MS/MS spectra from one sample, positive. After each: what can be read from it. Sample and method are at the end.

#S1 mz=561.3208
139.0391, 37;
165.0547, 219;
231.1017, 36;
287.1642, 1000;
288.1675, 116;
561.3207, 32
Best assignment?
Ranked ion formulas (unconfirmed): C35H45O6+ (score 0.68, explains 89%); C27H49N2O8S+ (score 0.17, explains 97%). Under C35H45O6+: fragment formulas: 287.1642 C18H23O3+, 165.0547 C9H9O3+. RT = 5.3 min

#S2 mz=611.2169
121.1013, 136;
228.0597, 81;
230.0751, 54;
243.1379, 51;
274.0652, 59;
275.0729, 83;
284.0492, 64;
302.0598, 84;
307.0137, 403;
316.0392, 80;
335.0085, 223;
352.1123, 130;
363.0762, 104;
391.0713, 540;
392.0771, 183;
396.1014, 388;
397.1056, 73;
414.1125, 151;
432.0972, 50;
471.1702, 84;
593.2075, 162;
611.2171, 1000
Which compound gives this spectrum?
Neutral losses: H2O to 593.2075. Fragments with one fitting formula: 121.1013 C9H13+. Ranked ion formulas (unconfirmed): C30H35N4O8S+ (score 0.32, explains 100%). RT = 5.3 min

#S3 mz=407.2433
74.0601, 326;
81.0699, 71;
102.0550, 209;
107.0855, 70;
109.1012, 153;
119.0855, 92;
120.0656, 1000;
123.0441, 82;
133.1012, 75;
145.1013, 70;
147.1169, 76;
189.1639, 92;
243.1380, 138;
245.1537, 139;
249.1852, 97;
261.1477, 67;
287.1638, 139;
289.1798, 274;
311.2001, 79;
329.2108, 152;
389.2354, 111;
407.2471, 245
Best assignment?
Ion C23H35O6+, likely [M+H]+ of C23H34O6; structure open. Much of the strong signal is not assigned to this ion. RT = 5.1 min

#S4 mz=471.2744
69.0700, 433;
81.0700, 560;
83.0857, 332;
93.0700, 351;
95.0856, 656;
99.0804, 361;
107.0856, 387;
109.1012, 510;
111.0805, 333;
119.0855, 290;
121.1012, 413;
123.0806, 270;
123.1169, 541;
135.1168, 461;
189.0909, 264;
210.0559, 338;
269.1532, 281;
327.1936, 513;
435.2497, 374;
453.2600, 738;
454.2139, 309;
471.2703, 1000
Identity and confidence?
Fragments with one fitting formula: 135.1168 C10H15+, 123.1169 C9H15+, 123.0806 C8H11O+, 121.1012 C9H13+, 119.0855 C9H11+, 111.0805 C7H11O+, 109.1012 C8H13+, 107.0856 C8H11+, 99.0804 C6H11O+, 95.0856 C7H11+, 93.0700 C7H9+, 83.0857 C6H11+, 81.0700 C6H9+, 69.0700 C5H9+. RT = 5.4 min

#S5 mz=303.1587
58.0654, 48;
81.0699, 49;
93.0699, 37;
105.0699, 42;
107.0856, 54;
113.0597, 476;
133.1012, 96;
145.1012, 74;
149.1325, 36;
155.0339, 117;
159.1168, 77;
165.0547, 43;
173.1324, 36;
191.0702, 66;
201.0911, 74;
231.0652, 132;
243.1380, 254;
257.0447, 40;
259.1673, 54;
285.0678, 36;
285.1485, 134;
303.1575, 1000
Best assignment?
Composition C18H23O4+; not identified further. A better scan would help confirm this. RT = 5.1 min.
Annotated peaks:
  81.0699: C6H9+
  93.0699: C7H9+
  105.0699: C8H9+
  107.0856: C8H11+
  113.0597: C6H9O2+
  133.1012: C10H13+
  145.1012: C11H13+
  149.1325: C11H17+
  155.0339: C7H7O4+
  159.1168: C12H15+
  165.0547: C9H9O3+
  173.1324: C13H17+
  191.0702: C11H11O3+
  201.0911: C13H13O2+
  231.0652: C13H11O4+
  243.1380: C16H19O2+
  285.1485: C18H21O3+
  303.1575: C18H23O4+ (precursor)

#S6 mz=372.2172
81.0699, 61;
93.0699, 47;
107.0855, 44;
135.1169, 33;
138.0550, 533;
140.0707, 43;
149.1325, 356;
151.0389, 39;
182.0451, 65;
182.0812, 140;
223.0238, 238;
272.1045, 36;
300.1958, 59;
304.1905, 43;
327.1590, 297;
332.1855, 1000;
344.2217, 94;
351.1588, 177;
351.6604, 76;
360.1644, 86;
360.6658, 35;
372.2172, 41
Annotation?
Best ion formula, uncertain: C22H30NO4+. RT = 5.4 min.
Annotated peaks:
  81.0699: C6H9+
  93.0699: C7H9+
  107.0855: C8H11+
  138.0550: C7H8NO2+
  140.0707: C7H10NO2+
  149.1325: C11H17+
  182.0451: C8H8NO4+
  182.0812: C9H12NO3+
  300.1958: C19H26NO2+
  304.1905: C18H26NO3+
  327.1590: C20H23O4+
  332.1855: C19H26NO4+
  344.2217: C21H30NO3+
  372.2172: C22H30NO4+ (precursor)

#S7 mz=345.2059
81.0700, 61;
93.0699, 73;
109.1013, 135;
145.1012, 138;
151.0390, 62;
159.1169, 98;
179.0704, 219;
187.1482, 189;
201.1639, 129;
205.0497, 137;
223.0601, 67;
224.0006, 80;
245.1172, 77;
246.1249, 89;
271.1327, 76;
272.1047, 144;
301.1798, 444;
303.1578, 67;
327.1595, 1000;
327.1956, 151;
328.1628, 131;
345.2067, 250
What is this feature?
Composition C21H29O4+; not identified further. A better scan would help confirm this. RT = 5.1 min.
Annotated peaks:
  81.0700: C6H9+
  93.0699: C7H9+
  109.1013: C8H13+
  145.1012: C11H13+
  151.0390: C8H7O3+
  159.1169: C12H15+
  179.0704: C10H11O3+
  187.1482: C14H19+
  201.1639: C15H21+
  205.0497: C11H9O4+
  245.1172: C15H17O3+
  271.1327: C17H19O3+
  301.1798: C19H25O3+
  327.1956: C21H27O3+
  345.2067: C21H29O4+ (precursor)

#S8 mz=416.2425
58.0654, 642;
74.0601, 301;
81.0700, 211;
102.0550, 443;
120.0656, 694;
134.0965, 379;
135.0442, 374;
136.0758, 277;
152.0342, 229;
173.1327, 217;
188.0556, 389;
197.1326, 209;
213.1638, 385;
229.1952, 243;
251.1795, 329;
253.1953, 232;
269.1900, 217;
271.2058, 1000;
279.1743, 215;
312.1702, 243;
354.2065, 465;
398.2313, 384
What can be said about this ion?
Composition C24H34NO5+; not identified further. A better scan would help confirm this. RT = 5.4 min.
Annotated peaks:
  58.0654: C3H8N+
  74.0601: C3H8NO+
  81.0700: C6H9+
  102.0550: C4H8NO2+
  120.0656: C4H10NO3+
  134.0965: C9H12N+
  135.0442: C8H7O2+
  136.0758: C8H10NO+
  152.0342: C7H6NO3+
  173.1327: C13H17+
  188.0556: C7H10NO5+
  197.1326: C15H17+
  213.1638: C16H21+
  229.1952: C17H25+
  251.1795: C19H23+
  253.1953: C19H25+
  269.1900: C19H25O+
  271.2058: C19H27O+
  279.1743: C20H23O+
  354.2065: C22H28NO3+

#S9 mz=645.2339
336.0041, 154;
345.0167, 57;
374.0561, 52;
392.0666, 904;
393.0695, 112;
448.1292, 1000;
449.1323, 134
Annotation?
Best ion formula, uncertain: C33H39O13+. The selected precursor is its M+2 isotope peak. RT = 5.3 min

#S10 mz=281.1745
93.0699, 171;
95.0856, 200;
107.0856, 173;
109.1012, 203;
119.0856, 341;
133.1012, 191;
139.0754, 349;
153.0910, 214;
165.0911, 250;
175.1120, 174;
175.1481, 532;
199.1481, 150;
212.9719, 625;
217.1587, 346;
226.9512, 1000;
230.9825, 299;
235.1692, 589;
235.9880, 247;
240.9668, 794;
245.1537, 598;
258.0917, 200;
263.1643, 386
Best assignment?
Ion C16H25O4+, likely [M+H]+ of C16H24O4; structure open. RT = 5.1 min.
Annotated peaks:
  93.0699: C7H9+
  95.0856: C7H11+
  107.0856: C8H11+
  109.1012: C8H13+
  119.0856: C9H11+
  133.1012: C10H13+
  139.0754: C8H11O2+
  153.0910: C9H13O2+
  165.0911: C10H13O2+
  175.1120: C12H15O+
  175.1481: C13H19+
  199.1481: C15H19+
  217.1587: C15H21O+
  235.1692: C15H23O2+
  245.1537: C16H21O2+
  263.1643: C16H23O3+

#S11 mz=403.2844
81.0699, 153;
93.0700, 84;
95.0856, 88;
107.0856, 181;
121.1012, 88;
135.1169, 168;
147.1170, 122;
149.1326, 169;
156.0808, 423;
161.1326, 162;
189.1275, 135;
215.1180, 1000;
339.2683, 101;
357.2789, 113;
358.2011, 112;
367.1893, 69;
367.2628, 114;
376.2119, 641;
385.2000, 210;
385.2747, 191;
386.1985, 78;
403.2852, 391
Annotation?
Composition C25H39O4+; not identified further. RT = 5.2 min

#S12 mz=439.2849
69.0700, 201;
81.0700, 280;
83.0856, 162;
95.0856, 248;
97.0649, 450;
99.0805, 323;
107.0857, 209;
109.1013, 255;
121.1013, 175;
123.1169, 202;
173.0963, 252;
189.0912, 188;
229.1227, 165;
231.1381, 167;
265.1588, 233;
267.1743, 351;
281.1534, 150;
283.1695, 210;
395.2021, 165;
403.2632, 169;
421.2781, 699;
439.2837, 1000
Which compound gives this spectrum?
Composition C28H39O4+; not identified further. RT = 5.2 min.
Annotated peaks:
  69.0700: C5H9+
  81.0700: C6H9+
  83.0856: C6H11+
  95.0856: C7H11+
  97.0649: C6H9O+
  99.0805: C6H11O+
  107.0857: C8H11+
  109.1013: C8H13+
  121.1013: C9H13+
  123.1169: C9H15+
  173.0963: C12H13O+
  189.0912: C12H13O2+
  229.1227: C15H17O2+
  231.1381: C15H19O2+
  265.1588: C19H21O+
  267.1743: C19H23O+
  281.1534: C19H21O2+
  283.1695: C19H23O2+
  403.2632: C28H35O2+
  439.2837: C28H39O4+ (precursor)

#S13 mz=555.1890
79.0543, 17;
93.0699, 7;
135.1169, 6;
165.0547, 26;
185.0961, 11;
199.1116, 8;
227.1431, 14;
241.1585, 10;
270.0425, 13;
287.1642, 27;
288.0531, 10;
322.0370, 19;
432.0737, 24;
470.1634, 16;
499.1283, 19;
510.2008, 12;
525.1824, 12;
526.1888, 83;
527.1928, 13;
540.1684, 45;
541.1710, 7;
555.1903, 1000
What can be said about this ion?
Fragments with one fitting formula: 135.1169 C10H15+, 93.0699 C7H9+, 79.0543 C6H7+. RT = 5.3 min

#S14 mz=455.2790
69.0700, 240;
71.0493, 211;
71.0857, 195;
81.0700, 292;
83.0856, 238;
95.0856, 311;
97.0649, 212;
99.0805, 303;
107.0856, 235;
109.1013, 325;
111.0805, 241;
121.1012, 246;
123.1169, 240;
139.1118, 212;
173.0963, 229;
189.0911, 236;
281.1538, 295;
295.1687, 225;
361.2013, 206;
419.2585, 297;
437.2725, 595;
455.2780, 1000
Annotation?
Composition C28H39O5+; not identified further. RT = 5.2 min.
Annotated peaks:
  69.0700: C5H9+
  71.0493: C4H7O+
  71.0857: C5H11+
  81.0700: C6H9+
  83.0856: C6H11+
  95.0856: C7H11+
  97.0649: C6H9O+
  99.0805: C6H11O+
  107.0856: C8H11+
  109.1013: C8H13+
  111.0805: C7H11O+
  121.1012: C9H13+
  123.1169: C9H15+
  139.1118: C9H15O+
  173.0963: C12H13O+
  189.0911: C12H13O2+
  281.1538: C19H21O2+
  295.1687: C20H23O2+
  361.2013: C21H29O5+
  419.2585: C28H35O3+
  455.2780: C28H39O5+ (precursor)

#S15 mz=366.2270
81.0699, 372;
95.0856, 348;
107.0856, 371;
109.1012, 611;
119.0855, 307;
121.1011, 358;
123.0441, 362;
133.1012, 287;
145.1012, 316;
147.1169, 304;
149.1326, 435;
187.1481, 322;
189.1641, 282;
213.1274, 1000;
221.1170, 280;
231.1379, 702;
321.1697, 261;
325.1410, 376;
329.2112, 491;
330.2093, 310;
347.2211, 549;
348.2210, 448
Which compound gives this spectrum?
Ion C20H32NO5+, likely [M+NH4]+ of C20H28O5; structure open. Likely class: Prenol lipids. RT = 5.1 min.
Annotated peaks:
  81.0699: C6H9+
  95.0856: C7H11+
  107.0856: C8H11+
  109.1012: C8H13+
  119.0855: C9H11+
  121.1011: C9H13+
  123.0441: C7H7O2+
  133.1012: C10H13+
  145.1012: C11H13+
  147.1169: C11H15+
  149.1326: C11H17+
  187.1481: C14H19+
  189.1641: C14H21+
  221.1170: C13H17O3+
  231.1379: C15H19O2+
  321.1697: C18H25O5+

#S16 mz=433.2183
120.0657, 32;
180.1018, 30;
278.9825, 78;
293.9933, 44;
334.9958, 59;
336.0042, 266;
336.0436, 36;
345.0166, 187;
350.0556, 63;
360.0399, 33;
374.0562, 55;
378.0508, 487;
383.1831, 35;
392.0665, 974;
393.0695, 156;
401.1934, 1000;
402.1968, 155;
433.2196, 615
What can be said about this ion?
Best ion formula, uncertain: C22H34NaO7+. Much of the strong signal is not assigned to this ion. RT = 5.2 min

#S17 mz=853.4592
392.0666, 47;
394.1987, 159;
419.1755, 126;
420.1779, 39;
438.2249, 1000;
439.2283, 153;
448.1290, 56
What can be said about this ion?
Best ion formula, uncertain: C48H66N2NaO10+. This ion alone may not settle the call. RT = 5.3 min.
Annotated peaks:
  394.1987: C22H29NNaO4+
  419.1755: C28H23N2O2+
  438.2249: C24H33NNaO5+

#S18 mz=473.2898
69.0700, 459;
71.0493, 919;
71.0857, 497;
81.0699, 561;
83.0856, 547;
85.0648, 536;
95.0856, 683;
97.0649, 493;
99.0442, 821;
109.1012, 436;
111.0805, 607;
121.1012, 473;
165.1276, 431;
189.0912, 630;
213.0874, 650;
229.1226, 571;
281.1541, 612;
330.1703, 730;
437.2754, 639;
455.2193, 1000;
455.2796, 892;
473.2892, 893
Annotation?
Composition C28H41O6+; not identified further. A better scan would help confirm this. RT = 5.2 min.
Annotated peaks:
  69.0700: C5H9+
  71.0493: C4H7O+
  71.0857: C5H11+
  81.0699: C6H9+
  83.0856: C6H11+
  85.0648: C5H9O+
  95.0856: C7H11+
  97.0649: C6H9O+
  99.0442: C5H7O2+
  109.1012: C8H13+
  111.0805: C7H11O+
  121.1012: C9H13+
  165.1276: C11H17O+
  189.0912: C12H13O2+
  229.1226: C15H17O2+
  281.1541: C19H21O2+
  455.2796: C28H39O5+
  473.2892: C28H41O6+ (precursor)

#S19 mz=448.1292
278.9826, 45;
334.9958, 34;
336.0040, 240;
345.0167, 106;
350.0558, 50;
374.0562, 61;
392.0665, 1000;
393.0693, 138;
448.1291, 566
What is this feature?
Likely metal adduct ion. RT = 5.3 min

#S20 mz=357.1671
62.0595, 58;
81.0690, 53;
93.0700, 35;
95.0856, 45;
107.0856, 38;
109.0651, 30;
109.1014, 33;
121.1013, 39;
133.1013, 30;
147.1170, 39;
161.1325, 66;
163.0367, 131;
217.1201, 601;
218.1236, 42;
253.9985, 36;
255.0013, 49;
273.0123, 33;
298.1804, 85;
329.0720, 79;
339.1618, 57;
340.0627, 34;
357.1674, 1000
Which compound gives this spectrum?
Best ion formula, uncertain: C19H26NaO5+. A better scan would help confirm this. RT = 5.2 min.
Annotated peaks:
  81.0690: C6H9+
  93.0700: C7H9+
  95.0856: C7H11+
  107.0856: C8H11+
  109.0651: C7H9O+
  109.1014: C8H13+
  121.1013: C9H13+
  133.1013: C10H13+
  147.1170: C11H15+
  161.1325: C12H17+
  163.0367: C7H8NaO3+
  217.1201: C12H18NaO2+
  357.1674: C19H26NaO5+ (precursor)

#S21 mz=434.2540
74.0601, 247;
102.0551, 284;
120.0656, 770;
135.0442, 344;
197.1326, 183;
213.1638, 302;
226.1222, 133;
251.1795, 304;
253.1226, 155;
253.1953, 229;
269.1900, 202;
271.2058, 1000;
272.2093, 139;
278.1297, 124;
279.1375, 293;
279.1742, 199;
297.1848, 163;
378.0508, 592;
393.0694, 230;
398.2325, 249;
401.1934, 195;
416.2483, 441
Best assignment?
Ion C24H36NO6+, likely [M+H]+ of C24H35NO6; structure open. A better scan would help confirm this. RT = 5.3 min.
Annotated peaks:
  74.0601: C3H8NO+
  102.0551: C4H8NO2+
  120.0656: C4H10NO3+
  135.0442: C8H7O2+
  197.1326: C15H17+
  213.1638: C16H21+
  226.1222: C15H16NO+
  251.1795: C19H23+
  253.1953: C19H25+
  269.1900: C19H25O+
  271.2058: C19H27O+
  297.1848: C20H25O2+
  398.2325: C24H32NO4+

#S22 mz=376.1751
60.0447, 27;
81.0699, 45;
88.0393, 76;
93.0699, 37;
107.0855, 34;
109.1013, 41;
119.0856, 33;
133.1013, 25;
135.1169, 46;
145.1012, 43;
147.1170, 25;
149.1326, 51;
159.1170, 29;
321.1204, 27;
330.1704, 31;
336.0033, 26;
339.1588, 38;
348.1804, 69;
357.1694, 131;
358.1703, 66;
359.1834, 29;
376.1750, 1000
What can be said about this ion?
Ion C20H26NO6+, likely [M+H]+ of C20H25NO6; structure open. A better scan would help confirm this. RT = 5.2 min.
Annotated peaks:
  60.0447: C2H6NO+
  81.0699: C6H9+
  88.0393: C3H6NO2+
  93.0699: C7H9+
  107.0855: C8H11+
  109.1013: C8H13+
  119.0856: C9H11+
  133.1013: C10H13+
  135.1169: C10H15+
  145.1012: C11H13+
  147.1170: C11H15+
  149.1326: C11H17+
  159.1170: C12H15+
  321.1204: C16H19NO6+•
  330.1704: C19H24NO4+
  348.1804: C19H26NO5+
  376.1750: C20H26NO6+ (precursor)

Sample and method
Source: Alternaria
Mass spectrometer: Q Exactive
Time: 3 weeks
Material: fungal culture extract
Method: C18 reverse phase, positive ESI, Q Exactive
Extract: ethyl acetate
Study: Chemical and Genetic Fungal Diversity
MassIVE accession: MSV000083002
